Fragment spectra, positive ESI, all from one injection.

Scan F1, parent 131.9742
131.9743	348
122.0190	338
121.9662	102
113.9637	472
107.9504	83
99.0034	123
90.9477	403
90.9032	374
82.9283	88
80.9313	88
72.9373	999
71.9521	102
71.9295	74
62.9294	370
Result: Likely inorganic or metal-containing ion. Elutes at 243 s.

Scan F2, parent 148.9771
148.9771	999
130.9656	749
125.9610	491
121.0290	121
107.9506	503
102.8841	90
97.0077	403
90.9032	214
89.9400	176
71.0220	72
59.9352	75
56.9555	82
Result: Likely inorganic or metal-containing ion. Elutes at 142 s.

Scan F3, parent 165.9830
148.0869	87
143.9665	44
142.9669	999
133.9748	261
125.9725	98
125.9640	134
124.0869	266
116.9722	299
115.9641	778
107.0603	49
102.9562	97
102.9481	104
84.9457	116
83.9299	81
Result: Likely inorganic or metal-containing ion. Elutes at 515 s.

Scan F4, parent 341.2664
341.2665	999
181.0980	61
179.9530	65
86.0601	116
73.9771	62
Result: Ion formula C18H38NaO4+; adduct and structure open. This ion alone may not settle the call. Elutes at 428 s.

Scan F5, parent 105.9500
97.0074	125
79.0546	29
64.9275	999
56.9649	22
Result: Likely inorganic or metal-containing ion. Elutes at 315 s.

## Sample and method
Mass spectrometer: Q Exactive
Run type: blank
Method: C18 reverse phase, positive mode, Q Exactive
Title: CMI - SEED - Cecum Metabolomics
Repository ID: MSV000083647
